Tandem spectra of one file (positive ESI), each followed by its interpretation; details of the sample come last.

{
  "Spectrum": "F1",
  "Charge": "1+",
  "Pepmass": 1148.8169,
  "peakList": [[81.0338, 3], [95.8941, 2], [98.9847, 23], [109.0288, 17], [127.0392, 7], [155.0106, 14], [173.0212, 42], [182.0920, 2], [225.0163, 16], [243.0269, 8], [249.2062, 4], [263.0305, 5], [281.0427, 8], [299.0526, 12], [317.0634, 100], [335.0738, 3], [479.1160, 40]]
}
Low-mass fragments fit 127.0392 C6H7O3+, 109.0288 C6H5O2+. RT = 1219 s

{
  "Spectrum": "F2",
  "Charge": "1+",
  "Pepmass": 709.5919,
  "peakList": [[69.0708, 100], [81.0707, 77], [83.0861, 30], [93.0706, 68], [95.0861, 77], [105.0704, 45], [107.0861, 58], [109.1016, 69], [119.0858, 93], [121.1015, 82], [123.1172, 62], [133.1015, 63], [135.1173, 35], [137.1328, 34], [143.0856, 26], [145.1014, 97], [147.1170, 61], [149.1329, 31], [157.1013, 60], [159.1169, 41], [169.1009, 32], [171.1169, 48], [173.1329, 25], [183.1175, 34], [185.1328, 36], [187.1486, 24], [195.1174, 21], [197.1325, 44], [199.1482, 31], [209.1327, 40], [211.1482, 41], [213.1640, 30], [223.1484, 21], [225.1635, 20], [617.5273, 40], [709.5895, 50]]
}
Low-mass fragments fit 173.1329 C13H17+, 149.1329 C11H17+, 137.1328 C10H17+, 135.1173 C10H15+, 133.1015 C10H13+, 123.1172 C9H15+, 121.1015 C9H13+, 119.0858 C9H11+, 109.1016 C8H13+, 107.0861 C8H11+, 105.0704 C8H9+, 95.0861 C7H11+, 93.0706 C7H9+, 83.0861 C6H11+, 81.0707 C6H9+. RT = 1212 s

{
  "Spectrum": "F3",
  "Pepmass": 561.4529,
  "peakList": [[57.0708, 17, "C4H9+"], [69.0708, 39, "C5H9+"], [81.0706, 100, "C6H9+"], [83.0863, 13, "C6H11+"], [93.0706, 14, "C7H9+"], [95.0861, 73, "C7H11+"], [107.0859, 30, "C8H11+"], [109.1016, 70, "C8H13+"], [119.0862, 16, "C9H11+"], [121.1015, 48, "C9H13+"], [123.1170, 44, "C9H15+"], [133.1016, 13, "C10H13+"], [135.1170, 39, "C10H15+"], [137.1327, 36, "C10H17+"], [147.1171, 27, "C11H15+"], [149.1327, 51, "C11H17+"], [159.1165, 19], [161.1323, 27, "C12H17+"], [163.1479, 27], [173.1329, 21, "C13H17+"], [175.1488, 17, "C13H19+"], [177.1638, 29, "C13H21+"], [187.1480, 18], [189.1641, 21, "C14H21+"], [191.1801, 16, "C14H23+"], [201.1638, 21, "C15H21+"], [203.1809, 13, "C15H23+"], [205.1960, 15, "C15H25+"], [215.1797, 17, "C16H23+"], [217.1961, 15, "C16H25+"], [243.2115, 17, "C18H27+"], [257.2272, 13, "C19H29+"], [269.2274, 13, "C20H29+"], [271.2437, 12, "C20H31+"], [283.2431, 13, "C21H31+"], [543.4924, 95]]
}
Likely formula C35H60O5 ([M+H]+, ion C35H61O5+). Likely class: Prenol lipids. RT = 1222 s

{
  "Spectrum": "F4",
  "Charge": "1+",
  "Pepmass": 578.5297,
  "peakList": [[69.0707, 27, "C5H9+"], [81.0706, 100, "C6H9+"], [83.0862, 9, "C6H11+"], [95.0860, 43, "C7H11+"], [107.0861, 27, "C8H11+"], [109.1015, 45, "C8H13+"], [119.0858, 12, "C9H11+"], [121.1017, 35, "C9H13+"], [123.1171, 19, "C9H15+"], [131.8465, 8], [133.1013, 12, "C10H13+"], [135.1169, 18, "C10H15+"], [137.1328, 23, "C10H17+"], [145.1015, 12, "C11H13+"], [147.1172, 17, "C11H15+"], [149.1327, 21, "C11H17+"], [159.1170, 22, "C12H15+"], [161.1329, 16, "C12H17+"], [163.1482, 16, "C12H19+"], [173.1327, 22, "C13H17+"], [177.1646, 35, "C13H21+"], [189.1644, 9, "C14H21+"], [191.1792, 9], [199.1479, 13], [201.1635, 11], [203.1797, 10, "C15H23+"], [213.1654, 10, "C16H21+"], [215.1798, 9, "C16H23+"], [229.1955, 9, "C17H25+"], [271.2430, 8, "C20H31+"], [283.2401, 10], [325.2899, 11, "C24H37+"], [367.3375, 10, "C27H43+"], [533.4495, 9], [543.4952, 38, "C40H63+ (H2O + NH3 lost)"], [578.5266, 28, "C40H68NO+ (precursor)"]]
}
Ion formula probably C40H68NO+. RT = 1221 s

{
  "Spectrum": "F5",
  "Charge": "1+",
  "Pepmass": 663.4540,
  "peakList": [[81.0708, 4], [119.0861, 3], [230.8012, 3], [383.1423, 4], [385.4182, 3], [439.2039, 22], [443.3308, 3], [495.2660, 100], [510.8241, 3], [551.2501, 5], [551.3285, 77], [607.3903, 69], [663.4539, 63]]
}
Likely Tris(2,4-di-tert-butylphenyl)phosphate, CC(C)(C)c1ccc(OP(=O)(Oc2ccc(C(C)(C)C)cc2C(C)(C)C)Oc2ccc(C(C)(C)C)cc2C(C)(C)C)c(C(C)(C)C)c1 (C42H63O4P, [M+H]+). RT = 1212 s

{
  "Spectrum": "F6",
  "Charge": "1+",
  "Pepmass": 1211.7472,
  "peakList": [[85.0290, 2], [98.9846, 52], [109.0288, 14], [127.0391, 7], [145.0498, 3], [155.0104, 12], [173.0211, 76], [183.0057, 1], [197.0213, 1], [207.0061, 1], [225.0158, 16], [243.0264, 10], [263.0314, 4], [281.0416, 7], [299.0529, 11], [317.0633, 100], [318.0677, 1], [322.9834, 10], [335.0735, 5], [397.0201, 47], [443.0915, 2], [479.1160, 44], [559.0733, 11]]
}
Low-mass fragments fit 127.0391 C6H7O3+, 109.0288 C6H5O2+. RT = 1222 s

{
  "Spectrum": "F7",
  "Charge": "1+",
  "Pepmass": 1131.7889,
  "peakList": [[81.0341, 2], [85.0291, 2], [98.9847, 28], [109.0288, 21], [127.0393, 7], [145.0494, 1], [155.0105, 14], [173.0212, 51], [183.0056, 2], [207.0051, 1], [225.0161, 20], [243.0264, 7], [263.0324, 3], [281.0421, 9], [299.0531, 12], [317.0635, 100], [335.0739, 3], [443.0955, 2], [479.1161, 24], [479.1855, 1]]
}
Low-mass fragments fit 127.0393 C6H7O3+, 109.0288 C6H5O2+. RT = 1224 s

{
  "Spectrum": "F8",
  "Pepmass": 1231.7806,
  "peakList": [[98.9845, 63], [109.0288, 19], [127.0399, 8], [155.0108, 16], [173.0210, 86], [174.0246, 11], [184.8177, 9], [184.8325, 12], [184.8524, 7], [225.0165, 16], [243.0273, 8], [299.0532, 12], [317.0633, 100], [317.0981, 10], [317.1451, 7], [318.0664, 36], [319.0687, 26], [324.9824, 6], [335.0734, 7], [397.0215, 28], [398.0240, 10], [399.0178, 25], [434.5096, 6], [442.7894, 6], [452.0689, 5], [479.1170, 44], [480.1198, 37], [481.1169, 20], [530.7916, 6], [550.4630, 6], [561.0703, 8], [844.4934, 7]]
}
Low-mass fragments fit 127.0399 C6H7O3+, 109.0288 C6H5O2+. RT = 1218 s

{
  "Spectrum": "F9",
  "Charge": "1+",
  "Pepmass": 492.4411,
  "peakList": [[57.0707, 10, "C4H9+"], [71.0862, 4], [85.1022, 4, "C6H13+"], [107.0496, 92, "C7H7O+"], [121.0652, 4, "C8H9O+"], [125.0481, 3], [130.0404, 2], [149.0599, 100, "C9H9O2+"], [163.1119, 12, "C11H15O+"], [167.0706, 35, "C9H11O3+"], [205.1220, 6], [249.1169, 3], [383.2666, 2], [419.3528, 34, "C27H47O3+ (C4H11N lost)"], [443.2531, 3]]
}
Tentatively octadecyl 3-(3-tert-butyl-4-hydroxyphenyl)propanoate, CCCCCCCCCCCCCCCCCCOC(=O)CCc1ccc(O)c(C(C)(C)C)c1 or a related isomer (C31H54O3, [M+NH4]+). Likely class: Fatty Acyls. RT = 1228 s.
Ranked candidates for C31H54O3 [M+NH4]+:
- octadecyl 3-(3-tert-butyl-4-hydroxyphenyl)propanoate, CCCCCCCCCCCCCCCCCCOC(=O)CCc1ccc(O)c(C(C)(C)C)c1 0.41
- tetradecyl 3-(3,5-ditert-butyl-4-hydroxyphenyl)propanoate, CCCCCCCCCCCCCCOC(=O)CCc1cc(C(C)(C)C)c(O)c(C(C)(C)C)c1 0.04
- not listed 0.55

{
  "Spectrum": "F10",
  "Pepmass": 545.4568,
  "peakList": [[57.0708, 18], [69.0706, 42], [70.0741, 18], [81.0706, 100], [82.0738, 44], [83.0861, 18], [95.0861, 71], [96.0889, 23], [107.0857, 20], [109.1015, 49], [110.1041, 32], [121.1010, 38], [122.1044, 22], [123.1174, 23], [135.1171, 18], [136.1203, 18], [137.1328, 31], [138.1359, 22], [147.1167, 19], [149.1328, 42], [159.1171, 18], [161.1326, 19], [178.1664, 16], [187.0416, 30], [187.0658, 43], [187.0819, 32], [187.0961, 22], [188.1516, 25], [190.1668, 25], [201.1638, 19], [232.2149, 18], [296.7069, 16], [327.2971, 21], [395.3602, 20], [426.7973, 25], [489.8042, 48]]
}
Ion formula probably C35H61O4+. RT = 1223 s

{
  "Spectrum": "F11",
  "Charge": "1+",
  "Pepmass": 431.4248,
  "peakList": [[55.0550, 8, "C4H7+"], [57.0708, 23, "C4H9+"], [69.0707, 35, "C5H9+"], [71.0864, 21, "C5H11+"], [81.0706, 35, "C6H9+"], [83.0863, 40, "C6H11+"], [85.1019, 11, "C6H13+"], [95.0861, 55, "C7H11+"], [97.1018, 31, "C7H13+"], [107.0859, 12, "C8H11+"], [109.1016, 45, "C8H13+"], [111.1173, 36, "C8H15+"], [121.1014, 14, "C9H13+"], [123.1173, 28, "C9H15+"], [125.1329, 15, "C9H17+"], [135.1173, 17, "C10H15+"], [137.1326, 17, "C10H17+"], [149.1328, 24, "C11H17+"], [151.1482, 14, "C11H19+"], [161.1328, 8, "C12H17+"], [163.1482, 15, "C12H19+"], [165.1639, 10, "C12H21+"], [177.1640, 13, "C13H21+"], [179.1797, 11, "C13H23+"], [191.1800, 8, "C14H23+"], [193.1953, 12, "C14H25+"], [205.1960, 11, "C15H25+"], [219.2111, 14, "C16H27+"], [233.2266, 16, "C17H29+"], [259.2418, 9], [261.2581, 16, "C19H33+"], [273.2586, 10, "C20H33+"], [287.2735, 16], [301.2877, 10], [413.4143, 100], [431.4251, 100, "C30H55O+ (precursor)"]]
}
Ion formula probably C30H55O+. RT = 1210 s

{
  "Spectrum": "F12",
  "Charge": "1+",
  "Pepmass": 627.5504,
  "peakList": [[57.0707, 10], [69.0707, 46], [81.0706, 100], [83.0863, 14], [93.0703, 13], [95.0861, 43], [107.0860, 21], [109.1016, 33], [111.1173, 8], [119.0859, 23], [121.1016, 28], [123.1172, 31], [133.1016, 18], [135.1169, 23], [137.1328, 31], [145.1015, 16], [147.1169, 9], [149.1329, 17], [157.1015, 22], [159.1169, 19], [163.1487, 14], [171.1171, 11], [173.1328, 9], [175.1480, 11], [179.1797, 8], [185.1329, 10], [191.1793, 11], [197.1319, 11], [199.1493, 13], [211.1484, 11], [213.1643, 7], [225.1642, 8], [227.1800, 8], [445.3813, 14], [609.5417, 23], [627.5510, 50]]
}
Mass differences fit H2O to 609.5417. Low-mass fragments fit 173.1328 C13H17+, 163.1487 C12H19+, 157.1015 C12H13+, 149.1329 C11H17+, 145.1015 C11H13+, 137.1328 C10H17+, 133.1016 C10H13+, 123.1172 C9H15+, 121.1016 C9H13+, 119.0859 C9H11+, 111.1173 C8H15+, 109.1016 C8H13+, 107.0860 C8H11+, 95.0861 C7H11+, 93.0703 C7H9+, 83.0863 C6H11+, 81.0706 C6H9+. RT = 1212 s

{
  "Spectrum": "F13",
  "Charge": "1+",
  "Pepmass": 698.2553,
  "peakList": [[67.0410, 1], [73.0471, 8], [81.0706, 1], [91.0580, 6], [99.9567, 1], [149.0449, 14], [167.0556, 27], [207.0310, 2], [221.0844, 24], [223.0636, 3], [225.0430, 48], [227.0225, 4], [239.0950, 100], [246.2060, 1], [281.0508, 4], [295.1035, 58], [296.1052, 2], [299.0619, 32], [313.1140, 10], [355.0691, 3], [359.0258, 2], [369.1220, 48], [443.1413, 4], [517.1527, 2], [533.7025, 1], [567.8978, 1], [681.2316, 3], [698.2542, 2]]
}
Likely siloxane background ion. RT = 1227 s

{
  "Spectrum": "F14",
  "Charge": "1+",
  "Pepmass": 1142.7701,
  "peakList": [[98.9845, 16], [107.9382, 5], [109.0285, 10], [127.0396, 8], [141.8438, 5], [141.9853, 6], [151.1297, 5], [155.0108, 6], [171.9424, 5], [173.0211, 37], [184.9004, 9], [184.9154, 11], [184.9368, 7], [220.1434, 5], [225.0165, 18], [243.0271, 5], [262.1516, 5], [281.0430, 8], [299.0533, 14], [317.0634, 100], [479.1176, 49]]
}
Low-mass fragments fit 127.0396 C6H7O3+, 109.0285 C6H5O2+. RT = 1211 s

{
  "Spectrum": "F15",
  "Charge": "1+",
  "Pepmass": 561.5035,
  "peakList": [[57.0707, 10, "C4H9+"], [69.0708, 29, "C5H9+"], [81.0706, 73, "C6H9+"], [83.0862, 11, "C6H11+"], [93.0704, 11, "C7H9+"], [95.0861, 48, "C7H11+"], [107.0859, 15, "C8H11+"], [109.1016, 49, "C8H13+"], [119.0859, 11, "C9H11+"], [121.1013, 31, "C9H13+"], [123.1171, 23, "C9H15+"], [133.1013, 12, "C10H13+"], [135.1172, 21, "C10H15+"], [137.1325, 19, "C10H17+"], [147.1168, 17, "C11H15+"], [149.1329, 30, "C11H17+"], [159.1172, 17, "C12H15+"], [161.1325, 15, "C12H17+"], [163.1480, 20, "C12H19+"], [173.1330, 11, "C13H17+"], [175.1487, 16, "C13H19+"], [177.1641, 19, "C13H21+"], [187.1486, 11, "C14H19+"], [189.1638, 14, "C14H21+"], [191.1798, 10, "C14H23+"], [201.1644, 14, "C15H21+"], [203.1796, 15, "C15H23+"], [215.1797, 9, "C16H23+"], [227.1793, 10], [243.2106, 12], [257.2270, 11, "C19H29+"], [271.2422, 13], [283.2425, 11, "C21H31+"], [285.2580, 11], [543.4933, 64], [561.5054, 100, "C40H65O+ (precursor)"]]
}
Ion formula probably C40H65O+. RT = 1226 s.
Ranked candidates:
- CC(C)=CCCC(C)=CCCC(C)=CCCC(C)=CC=CC=C(C)CCC=C(C)CCC1=C(C)CCC(O)C1(C)C as [M+H]+ 0.07
- CC(=CCO)CCC=C(C)CCC=C(C)CCC=C(C)CCC=C(C)CCC=C(C)CCC=C(C)CCC1OC1(C)C as [M+H-H2O]+ 0.04
- not listed 0.89

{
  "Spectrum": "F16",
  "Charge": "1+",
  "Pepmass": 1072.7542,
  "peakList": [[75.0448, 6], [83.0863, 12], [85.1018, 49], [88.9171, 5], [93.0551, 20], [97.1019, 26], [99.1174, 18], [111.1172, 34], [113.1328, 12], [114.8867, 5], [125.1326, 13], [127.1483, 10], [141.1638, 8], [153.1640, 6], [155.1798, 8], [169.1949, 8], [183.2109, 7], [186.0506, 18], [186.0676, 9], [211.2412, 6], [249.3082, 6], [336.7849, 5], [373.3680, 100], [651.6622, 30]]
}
Low-mass fragments fit 155.1798 C11H23+, 127.1483 C9H19+, 125.1326 C9H17+, 113.1328 C8H17+, 111.1172 C8H15+, 99.1174 C7H15+, 97.1019 C7H13+, 93.0551 C3H9O3+, 85.1018 C6H13+, 83.0863 C6H11+, 75.0448 C3H7O2+. RT = 1226 s

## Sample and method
Organism or sample type: Halapricum desulfurican
Instrument: Q Exactive
Material: archaeal cells, intact polar lipids
Strain: HSR12-1
Data set: Lipidome of archaea From Hypersaline Lakes1
